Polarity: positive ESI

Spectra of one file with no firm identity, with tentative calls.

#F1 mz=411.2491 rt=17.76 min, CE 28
MZ 100.0754; intensity 0.146; label C5H10NO+
MZ 109.1009; intensity 0.048; label C8H13+
MZ 137.0957; intensity 0.056; label C9H13O+
MZ 197.1279; intensity 0.042
MZ 227.1383; intensity 0.043; label C11H19N2O3+ (C10H16O3 lost)
MZ 235.1435; intensity 0.038
MZ 235.1798; intensity 0.071; label C14H23N2O+ (C7H12O5 lost)
MZ 236.1638; intensity 0.115; label C14H22NO2+ (C7H13NO4 lost)
MZ 253.1539; intensity 0.046; label C13H21N2O3+ (C8H14O3 lost)
MZ 254.1743; intensity 0.097; label C14H24NO3+ (C7H11NO3 lost)
MZ 261.1590; intensity 0.061; label C15H21N2O2+ (C6H14O4 lost)
MZ 263.1746; intensity 0.086; label C15H23N2O2+ (C6H12O4 lost)
MZ 279.1695; intensity 0.805; label C15H23N2O3+ (C6H12O3 lost)
MZ 281.1488; intensity 0.036
MZ 289.1538; intensity 0.089
MZ 297.1800; intensity 0.300; label C15H25N2O4+ (C6H10O2 lost)
MZ 307.1643; intensity 0.575; label C16H23N2O4+ (C5H12O2 lost)
MZ 325.1748; intensity 1.000; label C16H25N2O5+ (C5H10O lost)
MZ 343.1854; intensity 0.340; label C16H27N2O6+ (C5H8 lost)
MZ 375.2269; intensity 0.049; label C21H31N2O4+ (2 H2O lost)
MZ 393.2376; intensity 0.047; label C21H33N2O5+ (H2O lost)
MZ 411.2484; intensity 0.135; label C21H35N2O6+ precursor
Result: Best ion formula, uncertain: C21H35N2O6+.

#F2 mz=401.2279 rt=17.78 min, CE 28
MZ 59.0490; intensity 0.046; label C3H7O+
MZ 67.0541; intensity 0.017
MZ 74.0962; intensity 0.085; label C4H12N+
MZ 87.0438; intensity 0.197; label C4H7O2+
MZ 95.0853; intensity 0.023
MZ 100.0754; intensity 0.187; label C5H10NO+
MZ 109.1009; intensity 0.033
MZ 126.0910; intensity 0.031
MZ 137.0958; intensity 0.069; label C9H13O+
MZ 197.1279; intensity 0.017
MZ 235.1435; intensity 0.013
MZ 235.1799; intensity 0.092; label C14H23N2O+ (C5H10O6 lost)
MZ 236.1639; intensity 0.137; label C14H22NO2+ (C5H11NO5 lost)
MZ 253.1540; intensity 0.029
MZ 253.1904; intensity 0.053; label C14H25N2O2+ (C5H8O5 lost)
MZ 254.1744; intensity 0.180; label C14H24NO3+ (C5H9NO4 lost)
MZ 261.1591; intensity 0.040
MZ 279.1696; intensity 1.000; label C15H23N2O3+ (C4H10O4 lost)
MZ 297.1801; intensity 0.434; label C15H25N2O4+ (C4H8O3 lost)
MZ 355.2219; intensity 0.151; label C18H31N2O5+ (CH2O2 lost)
MZ 383.2172; intensity 0.018
MZ 401.2275; intensity 0.492; label C19H33N2O7+ precursor
Result: Best ion formula, uncertain: C19H33N2O7+.

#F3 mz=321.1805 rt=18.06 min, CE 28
MZ 67.0542; intensity 0.013
MZ 79.0542; intensity 0.011
MZ 95.0854; intensity 0.028
MZ 99.0552; intensity 0.013
MZ 107.0490; intensity 0.110; label C7H7O+
MZ 109.1011; intensity 0.032
MZ 111.0552; intensity 0.012
MZ 119.0854; intensity 0.015
MZ 136.1120; intensity 0.025
MZ 137.0960; intensity 0.015
MZ 154.1225; intensity 0.025
MZ 179.1177; intensity 0.146; label C10H15N2O+ (C7H10O3 lost)
MZ 181.1334; intensity 0.013
MZ 184.1331; intensity 0.014
MZ 197.1280; intensity 1.000
MZ 209.1283; intensity 0.010
MZ 215.1386; intensity 0.987; label C10H19N2O3+ (C7H6O lost)
MZ 227.1388; intensity 0.161; label C11H19N2O3+ (C6H6O lost)
MZ 321.1805; intensity 0.129; label C17H25N2O4+ precursor
Result: Likely formula C17H24N2O4 ([M+H]+, ion C17H25N2O4+).

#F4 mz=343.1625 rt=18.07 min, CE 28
MZ 74.0962; intensity 0.034; label C4H12N+
MZ 75.0259; intensity 0.028
MZ 197.1279; intensity 0.017
MZ 221.1278; intensity 0.011
MZ 237.1203; intensity 0.392; label C10H18N2NaO3+ (C7H6O lost)
MZ 239.1384; intensity 0.054; label C12H19N2O3+ (C5H5NaO lost)
MZ 249.1203; intensity 0.012
MZ 255.1183; intensity 0.020
MZ 257.1489; intensity 0.053; label C12H21N2O4+ (C5H3Na lost)
MZ 279.1693; intensity 0.011
MZ 297.1326; intensity 0.017
MZ 343.1620; intensity 1.000; label C17H24N2NaO4+ precursor
Result: Likely formula C17H24N2O4 ([M+Na]+, ion C17H24N2NaO4+). This ion alone may not settle the call.

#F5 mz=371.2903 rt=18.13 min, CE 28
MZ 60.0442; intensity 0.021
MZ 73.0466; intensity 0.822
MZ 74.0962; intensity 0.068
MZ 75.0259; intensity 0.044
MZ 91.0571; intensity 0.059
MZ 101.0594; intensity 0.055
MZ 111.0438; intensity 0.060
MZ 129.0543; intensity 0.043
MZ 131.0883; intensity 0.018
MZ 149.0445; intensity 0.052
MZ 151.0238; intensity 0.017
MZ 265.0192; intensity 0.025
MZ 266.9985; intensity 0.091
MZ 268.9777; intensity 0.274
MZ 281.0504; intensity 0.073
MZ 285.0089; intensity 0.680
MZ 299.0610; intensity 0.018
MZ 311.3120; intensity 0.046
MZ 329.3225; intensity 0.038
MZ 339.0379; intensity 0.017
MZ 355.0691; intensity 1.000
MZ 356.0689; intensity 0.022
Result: Likely siloxane background ion.

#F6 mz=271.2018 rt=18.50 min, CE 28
MZ 55.0541; intensity 0.081; label C4H7+
MZ 57.0697; intensity 0.055; label C4H9+
MZ 60.0442; intensity 1.000; label C2H6NO+
MZ 67.0540; intensity 0.093; label C5H7+
MZ 69.0697; intensity 0.092; label C5H9+
MZ 81.0697; intensity 0.149; label C6H9+ (C8H18N2O3 lost)
MZ 83.0853; intensity 0.074; label C6H11+ (C8H16N2O3 lost)
MZ 93.0696; intensity 0.076; label C7H9+ (C7H18N2O3 lost)
MZ 95.0853; intensity 0.116; label C7H11+ (C7H16N2O3 lost)
MZ 97.1009; intensity 0.099; label C7H13+ (C7H14N2O3 lost)
MZ 107.0852; intensity 0.058; label C8H11+ (C6H16N2O3 lost)
MZ 109.1009; intensity 0.122; label C8H13+ (C6H14N2O3 lost)
MZ 123.1165; intensity 0.075; label C9H15+ (C5H12N2O3 lost)
MZ 135.1164; intensity 0.053; label C10H15+ (C4H12N2O3 lost)
MZ 154.1222; intensity 0.047; label C9H16NO+ (C5H11NO2 lost)
MZ 179.1174; intensity 0.078
MZ 197.1278; intensity 0.090
MZ 212.2003; intensity 0.384; label C13H26NO+ (CHNO2 lost)
MZ 253.1903; intensity 0.646; label C14H25N2O2+ (H2O lost)
MZ 253.2153; intensity 0.073
MZ 254.2108; intensity 0.088
MZ 271.2008; intensity 0.427; label C14H27N2O3+ precursor
Result: [M+H]+ of C14H26N2O3; best candidate, uncertain: 6-(2-oxo-5-pentylimidazolidin-4-yl)hexanoic acid, CCCCCC1NC(=O)NC1CCCCCC(=O)O.
Structure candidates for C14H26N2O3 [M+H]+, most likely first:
  6-(2-oxo-5-pentylimidazolidin-4-yl)hexanoic acid, CCCCCC1NC(=O)NC1CCCCCC(=O)O (0.51)
  not listed (0.49)

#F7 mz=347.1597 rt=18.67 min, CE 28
MZ 74.0962; intensity 0.038
MZ 77.0384; intensity 0.091; label C6H5+
MZ 81.0697; intensity 0.016
MZ 95.0489; intensity 0.033
MZ 95.0853; intensity 0.014
MZ 105.0332; intensity 1.000; label C7H5O+
MZ 119.0852; intensity 0.014
MZ 179.1174; intensity 0.041; label C10H15N2O+ (C8H8O4 lost)
MZ 197.1279; intensity 0.313
MZ 245.8939; intensity 0.015
MZ 291.0670; intensity 0.025
MZ 301.1539; intensity 0.173; label C17H21N2O3+ (CH2O2 lost)
MZ 306.0905; intensity 0.025
MZ 329.1486; intensity 0.098; label C18H21N2O4+ (H2O lost)
MZ 329.1738; intensity 0.020
MZ 347.1593; intensity 0.087; label C18H23N2O5+ precursor
Result: Best ion formula, uncertain: C18H23N2O5+.

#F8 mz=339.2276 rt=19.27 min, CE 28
MZ 55.0541; intensity 0.135; label C4H7+
MZ 67.0541; intensity 0.296; label C5H7+
MZ 69.0697; intensity 0.282; label C5H9+
MZ 75.0259; intensity 0.254
MZ 79.0540; intensity 0.154; label C6H7+
MZ 81.0697; intensity 0.317; label C6H9+
MZ 83.0853; intensity 0.204; label C6H11+
MZ 93.0696; intensity 0.194; label C7H9+
MZ 95.0853; intensity 0.406; label C7H11+
MZ 97.1009; intensity 0.151; label C7H13+
MZ 107.0853; intensity 0.184; label C8H11+
MZ 109.1009; intensity 0.278; label C8H13+
MZ 121.1009; intensity 0.250; label C9H13+
MZ 135.1165; intensity 0.186; label C10H15+
MZ 197.1279; intensity 0.385
MZ 223.1435; intensity 0.291; label C12H19N2O2+ (C6H12O2 lost)
MZ 227.1384; intensity 0.297; label C11H19N2O3+ (C7H12O lost)
MZ 241.1540; intensity 0.593; label C12H21N2O3+ (C6H10O lost)
MZ 253.1540; intensity 0.143; label C13H21N2O3+ (C5H10O lost)
MZ 269.1488; intensity 0.120; label C13H21N2O4+ (C5H10 lost)
MZ 321.2163; intensity 0.394; label C18H29N2O3+ (H2O lost)
MZ 339.2269; intensity 1.000; label C18H31N2O4+ precursor
Result: Best ion formula, uncertain: C18H31N2O4+.
